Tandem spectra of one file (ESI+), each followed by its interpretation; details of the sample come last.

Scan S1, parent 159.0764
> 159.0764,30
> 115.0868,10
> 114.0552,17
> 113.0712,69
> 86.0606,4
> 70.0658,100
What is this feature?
C6H11N2O3+; most likely C6H10N2O3 as [M+H]+. No structure assigned. (p = 0.86). RT = 5.4 min.
Chance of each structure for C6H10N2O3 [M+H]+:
NC(CCCN=C=O)C(=O)O (in silico), p=9%
2-oxo-1,3-diazepane-4-carboxylic acid, O=C1NCCCC(C(=O)O)N1, p=7%
something else, p=84%
Peak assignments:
159.0764 C6H11N2O3+ precursor
115.0868 C5H11N2O+ loss of CO2
114.0552 C5H8NO2+ loss of CH3NO
113.0712 C5H9N2O+ loss of CH2O2
86.0606 C4H8NO+ loss of C2H3NO2
70.0658 C4H8N+ loss of C2H3NO3

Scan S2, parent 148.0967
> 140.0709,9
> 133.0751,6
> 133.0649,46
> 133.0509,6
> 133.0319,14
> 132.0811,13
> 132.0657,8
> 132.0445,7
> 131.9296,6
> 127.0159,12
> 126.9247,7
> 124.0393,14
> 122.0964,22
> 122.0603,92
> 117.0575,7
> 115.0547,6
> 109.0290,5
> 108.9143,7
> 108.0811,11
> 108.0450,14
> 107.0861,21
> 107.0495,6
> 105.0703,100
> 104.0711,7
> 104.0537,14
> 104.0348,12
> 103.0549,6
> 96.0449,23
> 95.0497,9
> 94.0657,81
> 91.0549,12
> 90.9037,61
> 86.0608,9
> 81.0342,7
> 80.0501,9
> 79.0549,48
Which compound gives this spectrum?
Ion formula C6H14NO3+; adduct and structure open. Some main peaks are unassigned, so the spectrum may be mixed. RT = 5.0 min

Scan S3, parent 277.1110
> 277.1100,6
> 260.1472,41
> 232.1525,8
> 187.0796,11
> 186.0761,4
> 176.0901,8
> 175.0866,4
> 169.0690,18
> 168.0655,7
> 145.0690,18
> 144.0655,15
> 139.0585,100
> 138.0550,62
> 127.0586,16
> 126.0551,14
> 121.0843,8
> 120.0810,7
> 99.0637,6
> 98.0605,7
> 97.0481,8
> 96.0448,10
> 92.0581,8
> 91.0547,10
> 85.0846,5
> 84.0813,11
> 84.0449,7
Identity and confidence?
Ion formula probably C11H18NO7+. The selected precursor is its M+1 isotope peak. RT = 5.3 min

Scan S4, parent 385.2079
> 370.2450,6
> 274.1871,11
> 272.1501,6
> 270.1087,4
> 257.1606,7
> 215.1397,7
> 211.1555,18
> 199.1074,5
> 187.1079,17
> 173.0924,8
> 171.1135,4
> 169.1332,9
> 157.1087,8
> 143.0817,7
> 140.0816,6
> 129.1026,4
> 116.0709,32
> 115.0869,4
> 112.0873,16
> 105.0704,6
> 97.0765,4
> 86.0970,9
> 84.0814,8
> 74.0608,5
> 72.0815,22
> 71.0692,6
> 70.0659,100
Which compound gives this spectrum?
Ion formula probably C17H29N4O6+. (p = 0.60). RT = 5.4 min.
Chance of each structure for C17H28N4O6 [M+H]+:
CC(NC(=O)C(NC(=O)C1CCCN1)C(C)O)C(=O)N1CCCC1C(=O)O, p=20%
CC(NC(=O)C1CCCN1C(=O)C(NC(=O)C1CCCN1)C(C)O)C(=O)O (in silico), p=3%
something else, p=77%
Peak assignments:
272.1501 C13H22NO5+ loss of C4H7N3O
270.1087 C11H16N3O5+ loss of C6H13NO
257.1606 C11H21N4O3+ loss of C6H8O3
215.1397 C10H19N2O3+ loss of C7H10N2O3
211.1555 C10H19N4O+ loss of C7H10O5
199.1074 C9H15N2O3+ loss of C8H14N2O3
187.1079 C8H15N2O3+ loss of C9H14N2O3
173.0924 C7H13N2O3+
171.1135 C8H15N2O2+
169.1332 C9H17N2O+
157.1087 C6H13N4O+
143.0817 C6H11N2O2+
140.0816 C6H10N3O+
129.1026 C6H13N2O+
116.0709 C5H10NO2+
115.0869 C5H11N2O+
112.0873 C5H10N3+
105.0704 C8H9+
97.0765 C5H9N2+
86.0970 C5H12N+
84.0814 C5H10N+
74.0608 C3H8NO+
72.0815 C4H10N+
70.0659 C4H8N+

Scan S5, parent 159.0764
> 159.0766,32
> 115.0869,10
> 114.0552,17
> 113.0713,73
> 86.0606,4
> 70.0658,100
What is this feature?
C6H11N2O3+; most likely C6H10N2O3 as [M+H]+. No structure assigned. Class: Carboxylic acids and derivatives. (p = 0.86). RT = 5.0 min.
Chance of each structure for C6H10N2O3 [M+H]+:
NC(CCCN=C=O)C(=O)O (in silico), p=9%
2-oxo-1,3-diazepane-4-carboxylic acid, O=C1NCCCC(C(=O)O)N1, p=7%
something else, p=84%
Peak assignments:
159.0766 C6H11N2O3+ precursor
115.0869 C5H11N2O+ loss of CO2
114.0552 C5H8NO2+ loss of CH3NO
113.0713 C5H9N2O+ loss of CH2O2
86.0606 C4H8NO+ loss of C2H3NO2
70.0658 C4H8N+ loss of C2H3NO3

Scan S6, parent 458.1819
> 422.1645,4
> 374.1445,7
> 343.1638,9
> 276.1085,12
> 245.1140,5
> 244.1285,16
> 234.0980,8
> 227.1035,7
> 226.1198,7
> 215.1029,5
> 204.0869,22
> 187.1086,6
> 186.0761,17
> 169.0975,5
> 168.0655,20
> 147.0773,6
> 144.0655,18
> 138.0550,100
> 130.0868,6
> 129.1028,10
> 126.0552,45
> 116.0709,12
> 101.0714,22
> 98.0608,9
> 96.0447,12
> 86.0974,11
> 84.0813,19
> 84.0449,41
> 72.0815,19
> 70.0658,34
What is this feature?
Small ions: 169.0975 C8H13N2O2+, 168.0655 C8H10NO3+, 144.0655 C6H10NO3+, 138.0550 C7H8NO2+, 130.0868 C6H12NO2+, 129.1028 C6H13N2O+, 126.0552 C6H8NO2+, 116.0709 C5H10NO2+, 101.0714 C4H9N2O+, 96.0447 C5H6NO+, 84.0813 C5H10N+, 84.0449 C4H6NO+. RT = 5.1 min

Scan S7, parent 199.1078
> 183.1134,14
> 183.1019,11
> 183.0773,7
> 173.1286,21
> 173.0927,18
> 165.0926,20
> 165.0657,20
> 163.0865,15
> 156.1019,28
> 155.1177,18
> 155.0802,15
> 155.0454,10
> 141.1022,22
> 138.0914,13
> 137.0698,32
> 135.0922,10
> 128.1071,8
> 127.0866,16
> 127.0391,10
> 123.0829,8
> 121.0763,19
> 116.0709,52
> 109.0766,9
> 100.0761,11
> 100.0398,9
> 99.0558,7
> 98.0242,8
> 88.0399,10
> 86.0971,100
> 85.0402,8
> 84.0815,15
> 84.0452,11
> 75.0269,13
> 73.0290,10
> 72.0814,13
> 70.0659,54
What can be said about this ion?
C9H15N2O3+; most likely C9H14N2O3 as [M+H]+. No structure assigned. (p = 0.84). RT = 5.3 min.
Peak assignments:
183.0773 C8H11N2O3+ loss of CH4
173.0927 C7H13N2O3+ loss of C2H2
165.0657 C8H9N2O2+ loss of CH6O
163.0865 C9H11N2O+ loss of 2 H2O
156.1019 C8H14NO2+ loss of HNCO
155.1177 C8H15N2O+ loss of CO2
155.0454 C6H7N2O3+ loss of C3H8
141.1022 C7H13N2O+ loss of C2H2O2
138.0914 C8H12NO+ loss of CH3NO2
135.0922 C8H11N2+ loss of CH2O2 + H2O
128.1071 C7H14NO+ loss of C2HNO2
127.0866 C6H11N2O+ loss of C3H4O2
127.0391 C6H7O3+ loss of C3H8N2
121.0763 C7H9N2+ loss of C2H6O3
116.0709 C5H10NO2+ loss of C4H5NO
109.0766 C6H9N2+ loss of C3H6O3
100.0761 C5H10NO+ loss of C4H5NO2
100.0398 C4H6NO2+ loss of C5H9NO
99.0558 C4H7N2O+ loss of C5H8O2
98.0242 C4H4NO2+ loss of C5H11NO
88.0399 C3H6NO2+ loss of C6H9NO
86.0971 C5H12N+ loss of C4H3NO3
85.0402 C3H5N2O+ loss of C6H10O2
84.0815 C5H10N+ loss of C4H5NO3
84.0452 C4H6NO+ loss of C5H9NO2
73.0290 C3H5O2+ loss of C6H10N2O
72.0814 C4H10N+ loss of C5H5NO3
70.0659 C4H8N+ loss of C5H7NO3

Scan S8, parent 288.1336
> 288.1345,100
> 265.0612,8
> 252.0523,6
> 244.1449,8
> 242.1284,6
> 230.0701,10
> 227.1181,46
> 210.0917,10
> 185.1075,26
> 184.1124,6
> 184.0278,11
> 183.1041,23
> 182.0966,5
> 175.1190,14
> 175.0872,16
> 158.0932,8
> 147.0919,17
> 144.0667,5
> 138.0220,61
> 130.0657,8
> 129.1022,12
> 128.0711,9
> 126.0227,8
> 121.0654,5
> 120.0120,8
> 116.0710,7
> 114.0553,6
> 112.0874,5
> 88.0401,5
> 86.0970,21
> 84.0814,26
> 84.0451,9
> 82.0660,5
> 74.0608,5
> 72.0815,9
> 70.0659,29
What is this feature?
Losses from the precursor: CO2 to 244.1449. Small ions: 158.0932 C6H12N3O2+, 147.0919 C9H11N2+, 130.0657 C9H8N+, 129.1022 C6H13N2O+, 128.0711 C6H10NO2+, 121.0654 C8H9O+, 116.0710 C5H10NO2+, 114.0553 C5H8NO2+, 112.0874 C5H10N3+, 86.0970 C5H12N+, 84.0814 C5H10N+. RT = 5.3 min

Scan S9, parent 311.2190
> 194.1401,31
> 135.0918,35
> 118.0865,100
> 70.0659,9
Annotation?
Small ions: 135.0918 C8H11N2+, 118.0865 C5H12NO2+. Ranked ion formulas (unconfirmed): C14H27N6O2+ 0.37. RT = 5.5 min

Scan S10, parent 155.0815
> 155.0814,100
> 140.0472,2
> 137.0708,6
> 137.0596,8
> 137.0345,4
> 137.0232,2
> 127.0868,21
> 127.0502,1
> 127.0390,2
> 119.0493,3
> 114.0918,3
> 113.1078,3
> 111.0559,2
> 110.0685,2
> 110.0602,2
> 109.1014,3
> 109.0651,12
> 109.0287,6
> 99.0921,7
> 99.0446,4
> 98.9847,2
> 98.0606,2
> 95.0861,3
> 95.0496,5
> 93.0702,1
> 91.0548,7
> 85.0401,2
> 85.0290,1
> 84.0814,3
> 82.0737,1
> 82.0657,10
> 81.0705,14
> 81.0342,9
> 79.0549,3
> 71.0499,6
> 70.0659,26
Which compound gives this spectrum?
[M+H]+ of C7H10N2O2; probably Cyclo-prolylglycine, O=C1NCC(=O)N2CCCC12 or a near isomer. (p = 0.77). RT = 5.3 min.
Chance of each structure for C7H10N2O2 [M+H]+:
Cyclo-prolylglycine, O=C1NCC(=O)N2CCCC12, p=77%
3-propylidenepiperazine-2,5-dione, CCC=C1NC(=O)CNC1=O, p=8%
3-propan-2-ylidenepiperazine-2,5-dione, CC(C)=C1NC(=O)CNC1=O, p=3%
something else, p=12%
Peak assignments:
155.0814 C7H11N2O2+ precursor
137.0708 C7H9N2O+ loss of H2O
127.0868 C6H11N2O+ loss of CO
127.0502 C5H7N2O2+ loss of C2H4
111.0559 C5H7N2O+ loss of C2H4O
110.0602 C6H8NO+ loss of CH3NO
109.0287 C6H5O2+ loss of CH6N2
99.0921 C5H11N2+ loss of C2O2
99.0446 C5H7O2+ loss of C2H4N2
98.0606 C5H8NO+ loss of C2H3NO
95.0496 C6H7O+ loss of CH4N2O
85.0401 C3H5N2O+ loss of C4H6O
85.0290 C4H5O2+ loss of C3H6N2
84.0814 C5H10N+ loss of C2HNO2
82.0657 C5H8N+ loss of C2H3NO2
81.0705 C6H9+ loss of CH2N2O2
81.0342 C5H5O+ loss of C2H6N2O
79.0549 C6H7+ loss of CH4N2O2
71.0499 C4H7O+ loss of C3H4N2O
70.0659 C4H8N+ loss of C3H3NO2

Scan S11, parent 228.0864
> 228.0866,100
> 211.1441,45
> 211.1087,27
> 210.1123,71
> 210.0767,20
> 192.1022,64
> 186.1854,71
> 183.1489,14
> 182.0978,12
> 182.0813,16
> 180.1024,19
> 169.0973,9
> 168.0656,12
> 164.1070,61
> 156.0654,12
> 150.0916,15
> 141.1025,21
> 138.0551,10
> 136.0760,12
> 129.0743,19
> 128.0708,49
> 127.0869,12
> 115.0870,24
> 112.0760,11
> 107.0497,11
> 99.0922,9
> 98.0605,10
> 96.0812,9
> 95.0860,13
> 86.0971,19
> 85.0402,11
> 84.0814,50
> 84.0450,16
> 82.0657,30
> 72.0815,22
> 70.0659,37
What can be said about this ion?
Ion formula C10H14NO5+; adduct and structure open. This scan alone may not settle the call. RT = 5.3 min

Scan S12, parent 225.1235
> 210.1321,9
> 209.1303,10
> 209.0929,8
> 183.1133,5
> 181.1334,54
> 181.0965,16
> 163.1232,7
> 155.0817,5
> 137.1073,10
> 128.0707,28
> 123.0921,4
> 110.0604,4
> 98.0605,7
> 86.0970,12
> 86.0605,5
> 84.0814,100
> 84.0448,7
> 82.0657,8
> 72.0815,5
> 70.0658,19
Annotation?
C11H17N2O3+; most likely C11H16N2O3 as [M+H]+. No structure assigned. (p = 0.78). RT = 5.1 min.
Chance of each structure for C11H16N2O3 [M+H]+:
O=C=C1CCCN1CC1CCCN1C(=O)O, p=18%
something else, p=82%
Peak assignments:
209.0929 C10H13N2O3+ loss of CH4
183.1133 C9H15N2O2+ loss of C2H2O
181.1334 C10H17N2O+ loss of CO2
163.1232 C10H15N2+ loss of CH2O3
155.0817 C7H11N2O2+ loss of C4H6O
137.1073 C8H13N2+ loss of C3H4O3
128.0707 C6H10NO2+ loss of C5H7NO
123.0921 C7H11N2+ loss of C4H6O3
110.0604 C6H8NO+ loss of C5H9NO2
98.0605 C5H8NO+ loss of C6H9NO2
86.0970 C5H12N+ loss of C6H5NO3
86.0605 C4H8NO+ loss of C7H9NO2
84.0814 C5H10N+ loss of C6H7NO3
84.0448 C4H6NO+ loss of C7H11NO2
82.0657 C5H8N+ loss of C6H9NO3
72.0815 C4H10N+ loss of C7H7NO3
70.0658 C4H8N+ loss of C7H9NO3

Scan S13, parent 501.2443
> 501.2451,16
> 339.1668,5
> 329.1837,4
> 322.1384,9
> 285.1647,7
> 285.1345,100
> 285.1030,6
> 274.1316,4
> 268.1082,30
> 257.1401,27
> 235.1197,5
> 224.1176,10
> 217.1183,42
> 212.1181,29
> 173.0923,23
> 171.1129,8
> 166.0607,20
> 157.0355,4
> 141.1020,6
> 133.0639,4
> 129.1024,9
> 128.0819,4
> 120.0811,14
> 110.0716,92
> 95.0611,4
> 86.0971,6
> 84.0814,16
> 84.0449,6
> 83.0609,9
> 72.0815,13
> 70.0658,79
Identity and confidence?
Ion formula probably C24H33N6O6+. The call may need more than this one scan. (p = 0.57). RT = 4.9 min.
Chance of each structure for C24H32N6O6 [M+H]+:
CC(O)C(NC(=O)C(N)Cc1cnc[nH]1)C(=O)N1CCCC1C(=O)NC(Cc1ccccc1)C(=O)O (in silico), p=11%
something else, p=89%
Peak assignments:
501.2451 C24H33N6O6+ precursor
339.1668 C15H23N4O5+ loss of C9H10N2O
268.1082 C15H14N3O2+
257.1401 C14H17N4O+
235.1197 C11H15N4O2+
224.1176 C14H14N3+
217.1183 C9H17N2O4+
212.1181 C13H14N3+
173.0923 C7H13N2O3+
171.1129 C8H15N2O2+
166.0607 C7H8N3O2+
157.0355 C4H5N4O3+
141.1020 C7H13N2O+
129.1024 C6H13N2O+
128.0819 C5H10N3O+
120.0811 C8H10N+
110.0716 C5H8N3+
95.0611 C5H7N2+
86.0971 C5H12N+
84.0814 C5H10N+
84.0449 C4H6NO+
83.0609 C4H7N2+
72.0815 C4H10N+
70.0658 C4H8N+

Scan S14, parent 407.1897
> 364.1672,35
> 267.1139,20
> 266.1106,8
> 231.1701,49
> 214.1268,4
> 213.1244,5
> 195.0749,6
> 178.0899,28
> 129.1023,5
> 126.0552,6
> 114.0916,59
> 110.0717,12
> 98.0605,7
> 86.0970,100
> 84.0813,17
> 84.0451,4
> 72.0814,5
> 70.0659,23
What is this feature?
Small ions: 129.1023 C6H13N2O+, 126.0552 C6H8NO2+, 114.0916 C6H12NO+, 110.0717 C5H8N3+, 98.0605 C5H8NO+, 86.0970 C5H12N+, 84.0813 C5H10N+. RT = 5.5 min

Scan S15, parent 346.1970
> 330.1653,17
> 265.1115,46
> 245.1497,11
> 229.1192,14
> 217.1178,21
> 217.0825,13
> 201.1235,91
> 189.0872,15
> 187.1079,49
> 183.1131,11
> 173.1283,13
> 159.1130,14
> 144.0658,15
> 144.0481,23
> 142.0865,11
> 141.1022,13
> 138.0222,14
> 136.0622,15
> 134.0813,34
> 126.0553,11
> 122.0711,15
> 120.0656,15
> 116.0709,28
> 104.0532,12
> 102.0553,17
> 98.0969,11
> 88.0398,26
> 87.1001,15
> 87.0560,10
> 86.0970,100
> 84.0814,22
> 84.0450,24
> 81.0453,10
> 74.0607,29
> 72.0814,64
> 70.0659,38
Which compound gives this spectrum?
C15H28N3O6+; most likely C15H27N3O6 as [M+H]+. No structure assigned. (p = 0.72). RT = 5.4 min.
Chance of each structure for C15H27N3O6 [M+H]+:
Leu-Asp-Val, CC(C)CC(N)C(=O)NC(CC(=O)O)C(=O)NC(C(=O)O)C(C)C, p=15%
Asp-Ile-Val, CCC(C)C(NC(=O)C(N)CC(=O)O)C(=O)NC(C(=O)O)C(C)C, p=6%
Ile-Asp-Val, CCC(C)C(N)C(=O)NC(CC(=O)O)C(=O)NC(C(=O)O)C(C)C, p=5%
Asp-Leu-Val, CC(C)CC(NC(=O)C(N)CC(=O)O)C(=O)NC(C(=O)O)C(C)C, p=5%
Val-Asp-Ile, CCC(C)C(NC(=O)C(CC(=O)O)NC(=O)C(N)C(C)C)C(=O)O, p=4%
something else, p=65%
Peak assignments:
245.1497 C11H21N2O4+ loss of C4H7NO2
229.1192 C10H17N2O4+ loss of C5H11NO2
217.1178 C9H17N2O4+ loss of C6H11NO2
217.0825 C8H13N2O5+ loss of C7H15NO
201.1235 C9H17N2O3+ loss of C6H11NO3
189.0872 C7H13N2O4+ loss of C8H15NO2
187.1079 C8H15N2O3+ loss of C7H13NO3
183.1131 C9H15N2O2+ loss of C6H13NO4
173.1283 C8H17N2O2+ loss of C7H11NO4
159.1130 C7H15N2O2+ loss of C8H13NO4
144.0658 C6H10NO3+
142.0865 C7H12NO2+
141.1022 C7H13N2O+
134.0813 C5H12NO3+
126.0553 C6H8NO2+
122.0711 C6H8N3+
120.0656 C4H10NO3+
116.0709 C5H10NO2+
102.0553 C4H8NO2+
98.0969 C6H12N+
88.0398 C3H6NO2+
87.0560 C3H7N2O+
86.0970 C5H12N+
84.0814 C5H10N+
84.0450 C4H6NO+
81.0453 C4H5N2+
74.0607 C3H8NO+
72.0814 C4H10N+
70.0659 C4H8N+

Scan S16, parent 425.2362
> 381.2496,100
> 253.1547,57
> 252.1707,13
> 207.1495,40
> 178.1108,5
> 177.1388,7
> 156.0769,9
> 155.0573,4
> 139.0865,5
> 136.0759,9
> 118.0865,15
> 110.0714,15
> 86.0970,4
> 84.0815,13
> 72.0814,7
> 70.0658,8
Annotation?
Small ions: 156.0769 C6H10N3O2+, 139.0865 C7H11N2O+, 136.0759 C8H10NO+, 118.0865 C5H12NO2+, 110.0714 C5H8N3+, 72.0814 C4H10N+. RT = 5.2 min

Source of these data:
Source: Streptomyces cattleya
Mass spectrometer: Q Exactive
Genotype: wild type
Extract: methanol
Medium: R5A
Project: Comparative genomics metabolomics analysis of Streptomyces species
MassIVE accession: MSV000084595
